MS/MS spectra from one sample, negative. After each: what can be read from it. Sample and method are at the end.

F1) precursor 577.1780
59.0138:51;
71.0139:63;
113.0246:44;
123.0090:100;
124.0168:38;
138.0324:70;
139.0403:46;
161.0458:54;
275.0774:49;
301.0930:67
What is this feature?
Ion formula probably C24H33O16-. CE 27.5.
Peaks:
  m/z 59.0138 C2H3O2-
  m/z 71.0139 C3H3O2-
  m/z 113.0246 C5H5O3-
  m/z 124.0168 C6H4O3-•
  m/z 138.0324 C7H6O3-•
  m/z 139.0403 C7H7O3-
  m/z 161.0458 C6H9O5-
  m/z 275.0774 C11H15O8-
  m/z 301.0930 C13H17O8-

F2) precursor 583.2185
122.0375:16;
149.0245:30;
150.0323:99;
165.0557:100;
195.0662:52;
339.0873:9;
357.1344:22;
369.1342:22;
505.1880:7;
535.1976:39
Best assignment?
[M-H]- of C31H36O11; a weak lead is buddlenol B, COc1cc(C(O)C(CO)Oc2c(OC)cc(C3Oc4c(OC)cc(C=CCO)cc4C3CO)cc2OC)ccc1O or something close to it. CE 27.5.
Chance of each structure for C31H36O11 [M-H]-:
  buddlenol B, COc1cc(C(O)C(CO)Oc2c(OC)cc(C3Oc4c(OC)cc(C=CCO)cc4C3CO)cc2OC)ccc1O (35%)
  Ficusesquilignan A, COc1cc(C(O)C(CO)Oc2ccc(C3OCC4C(c5cc(OC)c(O)c(OC)c5)OCC34)cc2OC)ccc1O (3%)
  none of these (62%)
Peaks:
  m/z 122.0375 C7H6O2-•
  m/z 149.0245 C8H5O3-
  m/z 150.0323 C8H6O3-•
  m/z 165.0557 C9H9O3-
  m/z 195.0662 C10H11O4-
  m/z 339.0873 C19H15O6-
  m/z 357.1344 C20H21O6-
  m/z 369.1342 C21H21O6-
  m/z 505.1880 C29H29O8- (C2H6O3 lost)
  m/z 535.1976 C30H31O9- (CH4O2 lost)

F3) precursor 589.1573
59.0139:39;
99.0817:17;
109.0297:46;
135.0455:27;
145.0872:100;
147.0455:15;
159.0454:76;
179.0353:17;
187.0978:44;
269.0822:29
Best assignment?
Ion formula probably C28H29O14-. CE 27.5.
Peaks:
  m/z 59.0139 C2H3O2-
  m/z 99.0817 C6H11O-
  m/z 109.0297 C6H5O2-
  m/z 135.0455 C8H7O2-
  m/z 145.0872 C7H13O3-
  m/z 147.0455 C9H7O2-
  m/z 159.0454 C10H7O2-
  m/z 179.0353 C9H7O4-
  m/z 187.0978 C9H15O4-
  m/z 269.0822 C16H13O4-

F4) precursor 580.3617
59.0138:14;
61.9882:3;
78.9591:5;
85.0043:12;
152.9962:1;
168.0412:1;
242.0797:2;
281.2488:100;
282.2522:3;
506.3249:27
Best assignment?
A weak lead: LPC 18:1, C26H52NO7P, [M+CH3COO]-. CE 27.5.
Peaks:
  m/z 59.0138 C2H3O2-
  m/z 78.9591 O3P-
  m/z 281.2488 C18H33O2-
  m/z 506.3249 C25H49NO7P- (C3H6O2 lost)

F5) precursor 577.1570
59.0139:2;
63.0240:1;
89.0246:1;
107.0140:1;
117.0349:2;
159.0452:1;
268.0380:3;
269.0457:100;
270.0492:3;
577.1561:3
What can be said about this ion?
[M-H]- of C27H30O14; a weak lead is Rhoifolin, CC1OC(OC2C(Oc3cc(O)c4c(=O)cc(-c5ccc(O)cc5)oc4c3)OC(CO)C(O)C2O)C(O)C(O)C1O or something close to it. CE 27.5.
Chance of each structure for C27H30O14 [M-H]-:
  Rhoifolin, CC1OC(OC2C(Oc3cc(O)c4c(=O)cc(-c5ccc(O)cc5)oc4c3)OC(CO)C(O)C2O)C(O)C(O)C1O (59%)
  Isorhoifolin, CC1OC(OCC2OC(Oc3cc(O)c4c(=O)cc(-c5ccc(O)cc5)oc4c3)C(O)C(O)C2O)C(O)C(O)C1O (8%)
  Apigenin 5-O-neohesperidoside, CC1OC(OC2C(Oc3cc(O)cc4oc(-c5ccc(O)cc5)cc(=O)c34)OC(CO)C(O)C2O)C(O)C(O)C1O (6%)
  CC1OC(Oc2cc(O)c3c(=O)cc(-c4ccc(O)cc4)oc3c2)C(OC2OC(CO)C(O)C(O)C2O)C(O)C1O (3%)
  none of these (24%)
Peaks:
  m/z 269.0457 C15H9O5-
  m/z 577.1561 C27H29O14- (precursor)

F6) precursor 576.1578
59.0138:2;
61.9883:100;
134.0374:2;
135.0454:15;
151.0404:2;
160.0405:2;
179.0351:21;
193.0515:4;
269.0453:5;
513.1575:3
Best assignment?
Ranked ion formulas (unconfirmed): C34H27NO6P- (score 0.12, explains 92%). CE 27.5.

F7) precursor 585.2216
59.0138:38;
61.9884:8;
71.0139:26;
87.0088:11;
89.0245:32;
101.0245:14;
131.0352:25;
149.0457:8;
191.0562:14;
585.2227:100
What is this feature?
Small ions: 101.0245 C4H5O3-, 89.0245 C3H5O3-, 87.0088 C3H3O3-, 71.0139 C3H3O2-, 59.0138 C2H3O2-. Commonly read as 89.0245 (lactate), though other structures fit. CE 27.5.

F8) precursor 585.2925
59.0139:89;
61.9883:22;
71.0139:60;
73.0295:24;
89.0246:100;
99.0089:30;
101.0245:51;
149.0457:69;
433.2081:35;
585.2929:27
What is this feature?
Ranked ion formulas (unconfirmed): C29H45O12- (score 0.78, explains 95%). If C29H45O12-: peaks explained: 433.2081 C20H33O10-, 149.0457 C5H9O5-, 101.0245 C4H5O3-, 99.0089 C4H3O3-, 89.0246 C3H5O3-, 73.0295 C3H5O2-, 71.0139 C3H3O2-, 59.0139 C2H3O2-. CE 27.5.

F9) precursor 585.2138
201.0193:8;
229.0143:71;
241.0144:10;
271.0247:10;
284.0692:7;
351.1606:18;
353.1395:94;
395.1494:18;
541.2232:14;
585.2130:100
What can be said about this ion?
Losses from the precursor: CO2 to 541.2232. Ranked ion formulas (unconfirmed): C34H33O9- (score 0.58, explains 100%). If right, neutral C34H34O9, [M-H]-. If C34H33O9-: peaks explained: 541.2232 C33H33O7-, 395.1494 C23H23O6-, 353.1395 C21H21O5-, 351.1606 C22H23O4-. CE 27.5.

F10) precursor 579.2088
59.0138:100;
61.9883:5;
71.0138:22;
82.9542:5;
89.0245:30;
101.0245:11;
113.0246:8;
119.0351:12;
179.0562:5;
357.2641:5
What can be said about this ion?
Ion formula probably C28H35O13-. CE 27.5.
Peaks:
  m/z 59.0138 C2H3O2-
  m/z 71.0138 C3H3O2-
  m/z 89.0245 C3H5O3-
  m/z 101.0245 C4H5O3-
  m/z 113.0246 C5H5O3-
  m/z 119.0351 C4H7O4-
  m/z 179.0562 C6H11O6-

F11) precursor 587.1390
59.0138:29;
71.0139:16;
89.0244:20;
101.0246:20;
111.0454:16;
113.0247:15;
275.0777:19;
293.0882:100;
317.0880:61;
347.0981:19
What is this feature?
Ranked ion formulas (unconfirmed): C28H27O14- (score 0.57, explains 97%). If right, neutral C28H28O14, [M-H]-. If C28H27O14-: fragment formulas: 347.0981 C14H19O10-, 317.0880 C13H17O9-, 293.0882 C11H17O9-, 275.0777 C11H15O8-, 113.0247 C5H5O3-, 111.0454 C6H7O2-, 101.0246 C4H5O3-, 89.0244 C3H5O3-, 71.0139 C3H3O2-, 59.0138 C2H3O2-. CE 27.5.

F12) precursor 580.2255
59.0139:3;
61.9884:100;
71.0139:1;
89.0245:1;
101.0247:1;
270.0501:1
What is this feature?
Ranked ion formulas (unconfirmed): C24H38NO15- (score 0.89, explains 93%). CE 27.5.

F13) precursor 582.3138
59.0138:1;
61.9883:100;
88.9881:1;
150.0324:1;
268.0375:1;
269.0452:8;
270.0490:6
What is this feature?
Ranked ion formulas (unconfirmed): C26H48NO13- (score 0.82, explains 100%). CE 27.5.

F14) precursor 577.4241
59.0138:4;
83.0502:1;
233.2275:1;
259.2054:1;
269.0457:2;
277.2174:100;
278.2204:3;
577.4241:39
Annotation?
Ranked ion formulas (unconfirmed): C33H57N2O6- (score 0.20, explains 94%). CE 27.5.

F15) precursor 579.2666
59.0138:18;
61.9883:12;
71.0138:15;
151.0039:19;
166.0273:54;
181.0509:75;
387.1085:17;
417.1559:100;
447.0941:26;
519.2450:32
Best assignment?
Losses from the precursor: C2H4O2 to 519.2450. Small ions: 71.0138 C3H3O2-, 59.0138 C2H3O2-. CE 27.5.

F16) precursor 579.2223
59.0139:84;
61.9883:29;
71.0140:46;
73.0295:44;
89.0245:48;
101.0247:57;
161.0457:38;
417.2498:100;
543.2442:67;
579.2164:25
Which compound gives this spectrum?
Ion formula probably C26H40ClO12-. CE 27.5.
Peaks:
  m/z 59.0139 C2H3O2-
  m/z 71.0140 C3H3O2-
  m/z 73.0295 C3H5O2-
  m/z 89.0245 C3H5O3-
  m/z 101.0247 C4H5O3-
  m/z 161.0457 C6H9O5-
  m/z 417.2498 C21H37O8-
  m/z 543.2442 C26H39O12- (HCl lost)
  m/z 579.2164 C26H40ClO12- (precursor)

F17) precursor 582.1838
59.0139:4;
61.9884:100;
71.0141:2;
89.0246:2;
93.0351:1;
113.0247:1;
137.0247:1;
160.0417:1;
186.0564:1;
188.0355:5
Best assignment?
Ranked ion formulas (unconfirmed): C26H32NO14- (score 0.85, explains 91%). If C26H32NO14-: fragment formulas: 188.0355 C10H6NO3-, 59.0139 C2H3O2-. CE 27.5.

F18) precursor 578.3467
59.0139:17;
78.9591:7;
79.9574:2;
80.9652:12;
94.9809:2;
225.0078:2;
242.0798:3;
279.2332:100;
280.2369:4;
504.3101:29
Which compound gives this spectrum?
Probably LPC 18:2, C26H50NO7P, as [M+CH3COO]-. CE 27.5.
Peaks:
  m/z 59.0139 C2H3O2-
  m/z 78.9591 O3P-
  m/z 279.2332 C18H31O2-
  m/z 504.3101 C25H47NO7P- (C3H6O2 lost)

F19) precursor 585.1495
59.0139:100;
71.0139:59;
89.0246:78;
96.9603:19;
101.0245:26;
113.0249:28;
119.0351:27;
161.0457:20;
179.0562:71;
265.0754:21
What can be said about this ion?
Small ions: 113.0249 C5H5O3-, 101.0245 C4H5O3-, 89.0246 C3H5O3-, 71.0139 C3H3O2-, 59.0139 C2H3O2-. Commonly read as 113.0249 (hexuronic acid or hexose fragment), 89.0246 (lactate), though other structures fit. CE 27.5.

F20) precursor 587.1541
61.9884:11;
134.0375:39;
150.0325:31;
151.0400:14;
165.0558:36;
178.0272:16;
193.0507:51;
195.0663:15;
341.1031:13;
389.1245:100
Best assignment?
Ranked ion formulas (unconfirmed): C24H31N2O13S- (score 0.45, explains 100%); C32H27O11- (score 0.19, explains 93%). CE 27.5.

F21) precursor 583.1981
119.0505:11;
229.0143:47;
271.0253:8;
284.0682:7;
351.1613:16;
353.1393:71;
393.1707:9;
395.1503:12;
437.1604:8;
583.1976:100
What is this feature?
Ranked ion formulas (unconfirmed): C34H31O9- (score 0.69, explains 94%). If right, neutral C34H32O9, [M-H]-. If C34H31O9-: fragment formulas: 437.1604 C25H25O7-, 395.1503 C23H23O6-, 393.1707 C24H25O5-, 353.1393 C21H21O5-, 351.1613 C22H23O4-, 119.0505 C8H7O-. CE 27.5.

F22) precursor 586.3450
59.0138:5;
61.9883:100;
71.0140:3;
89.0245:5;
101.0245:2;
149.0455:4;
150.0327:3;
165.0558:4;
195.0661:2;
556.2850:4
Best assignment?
Unknown. CE 27.5.

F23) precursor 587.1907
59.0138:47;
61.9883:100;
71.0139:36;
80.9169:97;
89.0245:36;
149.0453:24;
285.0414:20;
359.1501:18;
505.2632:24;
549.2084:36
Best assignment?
Ion formula probably C27H36ClO12-. CE 27.5.

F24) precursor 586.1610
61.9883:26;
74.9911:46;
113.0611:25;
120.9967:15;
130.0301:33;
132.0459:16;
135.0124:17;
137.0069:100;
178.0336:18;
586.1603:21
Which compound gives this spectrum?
Small ions: 113.0611 C6H9O2-. CE 27.5.

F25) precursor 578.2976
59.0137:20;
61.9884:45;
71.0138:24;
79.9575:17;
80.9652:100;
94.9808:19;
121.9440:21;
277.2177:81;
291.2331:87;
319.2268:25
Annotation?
Small ions: 71.0138 C3H3O2-, 59.0137 C2H3O2-. Ranked ion formulas (unconfirmed): C27H48NO10S- (score 0.32, explains 86%). CE 27.5.

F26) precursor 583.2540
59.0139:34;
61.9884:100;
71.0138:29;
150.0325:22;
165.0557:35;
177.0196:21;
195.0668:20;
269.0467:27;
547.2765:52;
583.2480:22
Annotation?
Losses from the precursor: HCl to 547.2765. Small ions: 71.0138 C3H3O2-, 59.0139 C2H3O2-. CE 27.5.

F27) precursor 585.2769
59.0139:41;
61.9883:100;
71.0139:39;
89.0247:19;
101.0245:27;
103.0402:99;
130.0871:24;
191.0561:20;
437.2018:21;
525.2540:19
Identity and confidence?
Small ions: 103.0402 C4H7O3-, 101.0245 C4H5O3-, 89.0247 C3H5O3-, 71.0139 C3H3O2-, 59.0139 C2H3O2-. Commonly read as 89.0247 (lactate), though other structures fit. Ranked ion formulas (unconfirmed): C38H37N2O4- (score 0.10, explains 95%). CE 27.5.

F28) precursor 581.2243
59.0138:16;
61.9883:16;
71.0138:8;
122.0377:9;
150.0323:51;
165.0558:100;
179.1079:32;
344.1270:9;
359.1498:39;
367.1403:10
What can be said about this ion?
Ion formula probably C28H37O13-. CE 27.5.
Peaks:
  m/z 59.0138 C2H3O2-
  m/z 71.0138 C3H3O2-
  m/z 150.0323 C8H6O3-•
  m/z 165.0558 C9H9O3-
  m/z 179.1079 C11H15O2-
  m/z 359.1498 C20H23O6-
  m/z 367.1403 C18H23O8-

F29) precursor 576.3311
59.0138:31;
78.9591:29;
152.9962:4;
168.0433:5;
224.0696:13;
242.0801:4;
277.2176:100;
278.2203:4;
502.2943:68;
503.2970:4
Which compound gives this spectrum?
C28H51NO9P-; most likely C26H48NO7P as [M+CH3COO]-. No structure assigned. Likely class: Glycerophospholipids. CE 27.5.
Peaks:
  m/z 59.0138 C2H3O2-
  m/z 78.9591 O3P-
  m/z 152.9962 C3H6O5P-
  m/z 168.0433 C4H11NO4P-
  m/z 224.0696 C7H15NO5P-
  m/z 277.2176 C18H29O2-
  m/z 502.2943 C25H45NO7P- (C3H6O2 lost)

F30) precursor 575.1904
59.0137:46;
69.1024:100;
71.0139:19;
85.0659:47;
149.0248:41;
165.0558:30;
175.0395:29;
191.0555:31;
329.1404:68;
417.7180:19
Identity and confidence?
Small ions: 85.0659 C5H9O-, 71.0139 C3H3O2-, 59.0137 C2H3O2-. CE 27.5.

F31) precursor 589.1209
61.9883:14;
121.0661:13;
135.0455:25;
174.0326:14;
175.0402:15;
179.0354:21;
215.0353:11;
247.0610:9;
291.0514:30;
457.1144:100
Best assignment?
Small ions: 121.0661 C8H9O-. CE 27.5.

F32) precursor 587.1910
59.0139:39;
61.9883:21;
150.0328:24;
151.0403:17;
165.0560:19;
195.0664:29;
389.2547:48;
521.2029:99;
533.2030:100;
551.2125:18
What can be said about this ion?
Ion formula probably C27H36ClO12-. CE 27.5.
Peaks:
  m/z 59.0139 C2H3O2-
  m/z 150.0328 C8H6O3-•
  m/z 151.0403 C8H7O3-
  m/z 165.0560 C9H9O3-
  m/z 195.0664 C10H11O4-
  m/z 521.2029 C26H33O11- (CH3ClO lost)
  m/z 533.2030 C27H33O11- (H3ClO lost)
  m/z 551.2125 C27H35O12- (HCl lost)

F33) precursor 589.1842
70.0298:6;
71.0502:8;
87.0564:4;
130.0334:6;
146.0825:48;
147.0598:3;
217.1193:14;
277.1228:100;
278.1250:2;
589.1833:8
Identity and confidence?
Small ions: 146.0825 C6H12NO3-, 71.0502 C4H7O-, 70.0298 C3H4NO-. CE 27.5.

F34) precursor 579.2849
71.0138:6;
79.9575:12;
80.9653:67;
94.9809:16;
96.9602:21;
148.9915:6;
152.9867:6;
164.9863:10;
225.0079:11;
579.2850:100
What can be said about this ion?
Probably SQMG 18:2, C27H48O11S, as [M-H]-. CE 27.5.
Peaks:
  m/z 71.0138 C3H3O2-
  m/z 80.9653 HO3S-
  m/z 94.9809 CH3O3S-
  m/z 96.9602 HO4S-
  m/z 148.9915 C4H5O4S-
  m/z 152.9867 C3H5O5S-
  m/z 164.9863 C4H5O5S-
  m/z 225.0079 C6H9O7S-
  m/z 579.2850 C27H47O11S- (precursor)

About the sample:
Species named by the depositors: Clematis chinensis
Acquired on: Q Exactive
Study: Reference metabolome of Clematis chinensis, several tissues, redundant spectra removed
